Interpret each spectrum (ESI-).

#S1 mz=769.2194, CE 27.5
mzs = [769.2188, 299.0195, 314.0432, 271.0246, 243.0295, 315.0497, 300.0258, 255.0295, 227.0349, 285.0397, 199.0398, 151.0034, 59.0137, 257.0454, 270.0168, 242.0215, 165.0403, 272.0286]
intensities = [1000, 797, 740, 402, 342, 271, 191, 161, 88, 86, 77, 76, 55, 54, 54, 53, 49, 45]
label = ["C34H41O20- (precursor)", "", "C16H10O7-•", "", "C13H7O5-", "", "", "", "C13H7O4-", "", "C12H7O3-", "", "C2H3O2-", "C14H9O5-", "", "", "C5H9O6-", ""]
Annotation: Tentatively COc1cc(-c2oc3cc(O)cc(O)c3c(=O)c2OC2OC(COC3OC(C)C(O)C(O)C3O)C(OC3OC(C)C(O)C(O)C3O)C(O)C2O)ccc1O or a related isomer (C34H42O20, [M-H]-). Class: Flavonoids. Confidence 0.52.
Structure candidates for C34H42O20 [M-H]-, most likely first: Typhaneoside, COc1cc(-c2oc3cc(O)cc(O)c3c(=O)c2OC2OC(COC3OC(C)C(O)C(O)C3O)C(O)C(O)C2OC2OC(C)C(O)C(O)C2O)ccc1O (0.30); COc1cc(-c2oc3cc(O)cc(O)c3c(=O)c2OC2OC(COC3OC(C)C(O)C(O)C3OC3OC(C)C(O)C(O)C3O)C(O)C(O)C2O)ccc1O (0.08); COc1cc(-c2c(OC3OC(COC4OC(C)C(O)C(O)C4O)C(O)C(O)C3OC3OC(C)C(O)C(O)C3O)oc3c(O)cc(O)cc3c2=O)ccc1O (0.08); COc1cc(-c2oc3cc(O)cc(O)c3c(=O)c2OC2OC(COC3OC(C)C(O)C(O)C3O)C(OC3OC(C)C(O)C(O)C3O)C(O)C2O)ccc1O (0.06); COc1cc(-c2oc3cc(O)cc(O)c3c(=O)c2OC2(C3OC(C)C(O)C(O)C3O)OC(COC3OC(C)C(O)C(O)C3O)C(O)C(O)C2O)ccc1O (0.06); other (0.42)

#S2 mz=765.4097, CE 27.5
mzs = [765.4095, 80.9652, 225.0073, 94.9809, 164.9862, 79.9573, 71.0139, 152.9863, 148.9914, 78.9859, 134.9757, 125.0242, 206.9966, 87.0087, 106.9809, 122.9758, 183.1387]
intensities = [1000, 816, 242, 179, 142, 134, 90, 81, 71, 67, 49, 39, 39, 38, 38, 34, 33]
label = ["C37H65O14S- (precursor)", "HO3S-", "C6H9O7S-", "CH3O3S-", "C4H5O5S-", "", "C3H3O2-", "C3H5O5S-", "C4H5O4S-", "CH3O2S-", "C3H3O4S-", "C6H5O3-", "C6H7O6S-", "C3H3O3-", "C2H3O3S-", "C2H3O4S-", "C11H19O2-"]
Annotation: Ion formula probably C37H65O14S-. Confidence 0.50.

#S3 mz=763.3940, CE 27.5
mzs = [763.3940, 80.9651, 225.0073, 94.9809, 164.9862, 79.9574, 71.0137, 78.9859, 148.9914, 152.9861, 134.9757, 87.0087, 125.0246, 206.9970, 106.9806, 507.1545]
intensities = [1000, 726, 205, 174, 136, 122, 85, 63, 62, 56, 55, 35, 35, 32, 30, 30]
label = ["C37H63O14S- (precursor)", "HO3S-", "C6H9O7S-", "CH3O3S-", "C4H5O5S-", "", "C3H3O2-", "CH3O2S-", "C4H5O4S-", "C3H5O5S-", "C3H3O4S-", "C3H3O3-", "C6H5O3-", "C6H7O6S-", "C2H3O3S-", "C21H31O12S-"]
Annotation: Tentatively the lipid SQDG 28:3;O2 (C37H64O14S, [M-H]-). Confidence 0.66.

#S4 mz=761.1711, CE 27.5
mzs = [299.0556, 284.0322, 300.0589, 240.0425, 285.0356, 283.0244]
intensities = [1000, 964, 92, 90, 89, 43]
label = ["", "C15H8O6-•", "", "", "", ""]
Annotation: Ion C32H38ClO19-, likely [M+Cl]- of C32H38O19; structure open. Confidence 0.77.

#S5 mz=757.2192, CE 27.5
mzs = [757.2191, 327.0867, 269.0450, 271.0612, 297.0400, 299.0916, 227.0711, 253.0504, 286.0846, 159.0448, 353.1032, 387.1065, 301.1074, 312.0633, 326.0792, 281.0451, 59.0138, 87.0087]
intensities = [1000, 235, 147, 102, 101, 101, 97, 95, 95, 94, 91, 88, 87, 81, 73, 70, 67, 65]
label = ["C33H41O20- (precursor)", "", "", "C15H11O5-", "C16H9O6-", "", "C14H11O3-", "C15H9O4-", "C16H14O5-•", "C10H7O2-", "C20H17O6-", "", "", "C17H12O6-•", "C18H14O6-•", "C16H9O5-", "C2H3O2-", "C3H3O3-"]
Annotation: Ion formula probably C33H41O20-. Confidence 0.83.

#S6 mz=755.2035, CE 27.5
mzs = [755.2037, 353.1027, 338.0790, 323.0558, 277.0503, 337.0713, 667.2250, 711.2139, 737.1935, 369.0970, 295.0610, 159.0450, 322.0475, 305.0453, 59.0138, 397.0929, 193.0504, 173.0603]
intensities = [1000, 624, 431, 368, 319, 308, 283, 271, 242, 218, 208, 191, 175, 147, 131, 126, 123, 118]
label = ["C33H39O20- (precursor)", "C20H17O6-", "C19H14O6-•", "C18H11O6-", "C17H9O4-", "C19H13O6-", "C31H39O16- (C2O4 lost)", "C32H39O18- (CO2 lost)", "C33H37O19- (H2O lost)", "", "C17H11O5-", "C10H7O2-", "", "", "C2H3O2-", "C21H17O8-", "C10H9O4-", "C11H9O2-"]
Annotation: Ion C33H39O20-, likely [M-H]- of C33H40O20; structure open. Confidence 0.84.

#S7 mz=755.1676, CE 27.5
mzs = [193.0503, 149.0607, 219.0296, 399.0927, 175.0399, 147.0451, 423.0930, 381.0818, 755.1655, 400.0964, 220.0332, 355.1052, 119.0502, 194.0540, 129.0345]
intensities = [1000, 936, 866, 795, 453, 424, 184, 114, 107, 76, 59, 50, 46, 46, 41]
label = ["C10H9O4-", "C9H9O2-", "C11H7O5-", "C17H19O11-", "C10H7O3-", "C9H7O2-", "C19H19O11-", "", "C32H35O21- (precursor)", "", "", "C16H19O9-", "C8H7O-", "", "C9H5O-"]
Annotation: Ion formula probably C32H35O21-. Confidence 0.61.

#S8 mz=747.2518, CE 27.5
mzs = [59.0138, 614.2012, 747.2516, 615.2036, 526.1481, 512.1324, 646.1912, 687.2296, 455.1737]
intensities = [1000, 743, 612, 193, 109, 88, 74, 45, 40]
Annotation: Formula candidates: C37H39N4O13- (score 0.09, explains 97%). By mass alone: 59.0138 C2H3O2-.

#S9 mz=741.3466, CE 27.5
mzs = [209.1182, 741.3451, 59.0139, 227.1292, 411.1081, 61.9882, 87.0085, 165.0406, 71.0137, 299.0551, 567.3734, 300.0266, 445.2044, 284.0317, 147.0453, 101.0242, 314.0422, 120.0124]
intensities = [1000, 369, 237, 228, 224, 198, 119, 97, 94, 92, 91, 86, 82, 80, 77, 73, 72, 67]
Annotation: By mass alone: 101.0242 C4H5O3-, 87.0085 C3H3O3-, 71.0137 C3H3O2-, 59.0139 C2H3O2-.

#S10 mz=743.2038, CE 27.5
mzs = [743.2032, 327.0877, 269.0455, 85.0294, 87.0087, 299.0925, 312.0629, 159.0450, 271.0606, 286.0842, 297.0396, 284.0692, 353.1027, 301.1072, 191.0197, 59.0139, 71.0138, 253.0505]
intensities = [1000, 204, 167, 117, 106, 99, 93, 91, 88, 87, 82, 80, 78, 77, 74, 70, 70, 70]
label = ["C32H39O20- (precursor)", "C18H15O6-", "C15H9O5-", "C4H5O2-", "C3H3O3-", "C17H15O5-", "", "C10H7O2-", "", "C16H14O5-•", "", "C16H12O5-•", "C20H17O6-", "", "C6H7O7-", "C2H3O2-", "C3H3O2-", "C15H9O4-"]
Annotation: Ion formula probably C32H39O20-. Confidence 0.81.

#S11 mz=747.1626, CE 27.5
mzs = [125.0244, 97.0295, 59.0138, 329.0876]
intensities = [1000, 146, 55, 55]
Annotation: By mass alone: 125.0244 C6H5O3-, 97.0295 C5H5O2-, 59.0138 C2H3O2-.

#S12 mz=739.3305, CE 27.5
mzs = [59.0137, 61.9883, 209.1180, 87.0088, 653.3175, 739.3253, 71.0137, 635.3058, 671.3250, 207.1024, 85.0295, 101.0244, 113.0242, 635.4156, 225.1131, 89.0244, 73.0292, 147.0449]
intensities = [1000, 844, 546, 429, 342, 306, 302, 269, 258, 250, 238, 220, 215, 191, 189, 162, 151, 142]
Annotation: Formula candidates: C35H51N2O15- (score 0.14, explains 88%). By mass alone: 113.0242 C5H5O3-, 101.0244 C4H5O3-, 89.0244 C3H5O3-, 87.0088 C3H3O3-, 85.0295 C4H5O2-, 73.0292 C3H5O2-, 71.0137 C3H3O2-, 59.0137 C2H3O2-. Commonly read as 113.0242 (hexuronic acid or hexose fragment), 89.0244 (lactate), though other structures fit.

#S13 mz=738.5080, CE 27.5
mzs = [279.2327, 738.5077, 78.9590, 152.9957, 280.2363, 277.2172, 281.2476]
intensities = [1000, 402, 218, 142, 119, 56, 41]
label = ["C18H31O2-", "C41H73NO8P- (precursor)", "O3P-", "C3H6O5P-", "", "C18H29O2-", ""]
Annotation: Ion C41H73NO8P-, likely [M-H]- of C41H74NO8P; structure open. Class: Glycerophospholipids. Confidence 0.97.
Structure candidates for C41H74NO8P [M-H]-, most likely first: LNAPE 18:2/N-18:2, CCCCCC=CCC=CCCCCCCCC(=O)NCCOP(=O)(O)OCC(O)COC(=O)CCCCCCCC=CCC=CCCCCC (0.30); other (0.70)

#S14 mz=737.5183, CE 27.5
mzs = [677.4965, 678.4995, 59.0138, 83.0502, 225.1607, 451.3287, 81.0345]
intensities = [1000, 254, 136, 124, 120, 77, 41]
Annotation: Neutral losses: C2H4O2 to 677.4965. By mass alone: 83.0502 C5H7O-, 59.0138 C2H3O2-.

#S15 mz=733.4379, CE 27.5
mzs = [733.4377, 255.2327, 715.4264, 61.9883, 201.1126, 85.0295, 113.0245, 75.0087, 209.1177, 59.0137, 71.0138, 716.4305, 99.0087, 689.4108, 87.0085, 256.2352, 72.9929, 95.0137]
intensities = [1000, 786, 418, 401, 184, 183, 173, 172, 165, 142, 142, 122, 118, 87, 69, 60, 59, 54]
label = ["C37H65O14- (precursor)", "C16H31O2-", "C37H63O13- (H2O lost)", "", "C10H17O4-", "C4H5O2-", "C5H5O3-", "C2H3O3-", "", "C2H3O2-", "C3H3O2-", "", "C4H3O3-", "C35H61O13- (C2H4O lost)", "C3H3O3-", "", "C2HO3-", "C5H3O2-"]
Annotation: Ion formula probably C37H65O14-. Confidence 0.81.

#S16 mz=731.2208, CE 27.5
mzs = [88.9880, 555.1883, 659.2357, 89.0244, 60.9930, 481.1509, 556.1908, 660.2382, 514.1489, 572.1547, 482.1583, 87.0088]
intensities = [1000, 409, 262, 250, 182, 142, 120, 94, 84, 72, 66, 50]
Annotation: Formula candidates: C36H35N4O13- (score 0.09, explains 95%). Neutral losses: C6H8O6 to 555.1883. By mass alone: 89.0244 C3H5O3-. Commonly read as 89.0244 (lactate), though other structures fit.

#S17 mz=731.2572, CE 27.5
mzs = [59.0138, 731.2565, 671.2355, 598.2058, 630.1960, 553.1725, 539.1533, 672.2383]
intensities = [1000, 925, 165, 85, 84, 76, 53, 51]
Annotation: Neutral losses: C2H4O2 to 671.2355. By mass alone: 59.0138 C2H3O2-.

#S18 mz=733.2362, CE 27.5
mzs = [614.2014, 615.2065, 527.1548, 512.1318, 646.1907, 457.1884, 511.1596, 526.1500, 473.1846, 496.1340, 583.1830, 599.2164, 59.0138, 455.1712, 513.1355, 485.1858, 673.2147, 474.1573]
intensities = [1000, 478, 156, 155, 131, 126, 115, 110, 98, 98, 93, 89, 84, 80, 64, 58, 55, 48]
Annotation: Formula candidates: C36H37N4O13- (score 0.09, explains 97%). By mass alone: 59.0138 C2H3O2-.

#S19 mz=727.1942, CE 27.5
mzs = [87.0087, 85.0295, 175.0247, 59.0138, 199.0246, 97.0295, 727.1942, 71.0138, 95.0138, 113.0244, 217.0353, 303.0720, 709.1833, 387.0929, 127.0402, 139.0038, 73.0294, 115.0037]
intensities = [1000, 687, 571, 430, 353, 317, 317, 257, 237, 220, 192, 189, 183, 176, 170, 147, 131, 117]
label = ["C3H3O3-", "C4H5O2-", "C6H7O6-", "C2H3O2-", "C8H7O6-", "C5H5O2-", "C28H39O22- (precursor)", "C3H3O2-", "C5H3O2-", "C5H5O3-", "C8H9O7-", "C12H15O9-", "C28H37O21- (H2O lost)", "C16H19O11-", "C6H7O3-", "", "C3H5O2-", "C4H3O4-"]
Annotation: Ion C28H39O22-, likely [M-H]- of C28H40O22; structure open. Confidence 0.75.

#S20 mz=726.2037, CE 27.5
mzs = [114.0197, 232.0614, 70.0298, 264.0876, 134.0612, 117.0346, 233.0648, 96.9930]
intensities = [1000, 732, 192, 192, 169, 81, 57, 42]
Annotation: Formula candidates: C35H36NO16- (score 0.81, explains 93%). The first would be C35H37NO16 as [M-H]-. Under C35H36NO16-: assigned ions: 264.0876 C13H14NO5-, 232.0614 C12H10NO4-, 134.0612 C8H8NO-, 117.0346 C8H5O-, 114.0197 C4H4NO3-, 96.9930 C4HO3-, 70.0298 C3H4NO-.

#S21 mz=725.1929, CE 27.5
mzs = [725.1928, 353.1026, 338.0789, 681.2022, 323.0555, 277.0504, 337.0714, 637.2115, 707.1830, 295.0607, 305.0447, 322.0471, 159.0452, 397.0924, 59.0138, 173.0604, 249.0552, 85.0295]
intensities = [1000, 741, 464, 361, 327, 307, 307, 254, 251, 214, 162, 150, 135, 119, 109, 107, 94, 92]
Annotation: Formula candidates: C26H38N4O18P- (score 0.12, explains 100%). Neutral losses: H2O to 707.1830, CO2 to 681.2022. By mass alone: 85.0295 C4H5O2-, 59.0138 C2H3O2-.

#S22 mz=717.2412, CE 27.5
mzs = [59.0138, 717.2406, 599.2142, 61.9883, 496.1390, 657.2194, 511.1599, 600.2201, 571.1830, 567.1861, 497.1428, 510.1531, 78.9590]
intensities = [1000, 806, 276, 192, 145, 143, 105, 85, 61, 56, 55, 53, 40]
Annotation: Formula candidates: C36H37N4O12- (score 0.09, explains 94%). Neutral losses: C2H4O2 to 657.2194. By mass alone: 59.0138 C2H3O2-.

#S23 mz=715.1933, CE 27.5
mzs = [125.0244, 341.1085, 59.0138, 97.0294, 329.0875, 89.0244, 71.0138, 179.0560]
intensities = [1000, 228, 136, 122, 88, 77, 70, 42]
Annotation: Formula candidates: C27H39O22- (score 0.85, explains 93%). The first would be C27H40O22 as [M-H]-. Under C27H39O22-: main product ions: 341.1085 C12H21O11-, 329.0875 C14H17O9-, 179.0560 C6H11O6-, 125.0244 C6H5O3-, 97.0294 C5H5O2-, 89.0244 C3H5O3-, 71.0138 C3H3O2-, 59.0138 C2H3O2-.

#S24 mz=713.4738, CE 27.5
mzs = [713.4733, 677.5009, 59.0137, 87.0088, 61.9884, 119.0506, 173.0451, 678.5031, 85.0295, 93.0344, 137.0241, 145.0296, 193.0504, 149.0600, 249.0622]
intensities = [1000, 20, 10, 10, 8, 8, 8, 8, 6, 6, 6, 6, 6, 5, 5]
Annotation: By mass alone: 93.0344 C6H5O-, 87.0088 C3H3O3-, 85.0295 C4H5O2-, 59.0137 C2H3O2-. Commonly read as 93.0344 (phenolate), though other structures fit.

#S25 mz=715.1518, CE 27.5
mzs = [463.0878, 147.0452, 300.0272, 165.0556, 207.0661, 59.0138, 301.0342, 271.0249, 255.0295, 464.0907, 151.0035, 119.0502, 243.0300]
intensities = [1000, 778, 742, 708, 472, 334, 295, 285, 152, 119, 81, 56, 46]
label = ["C21H19O12-", "C9H7O2-", "C15H8O7-•", "C9H9O3-", "C11H11O4-", "C2H3O2-", "", "", "", "", "", "C8H7O-", "C13H7O5-"]
Annotation: Ion C33H31O18-, likely [M-H]- of C33H32O18; structure open. Class: Flavonoids. Confidence 0.80.
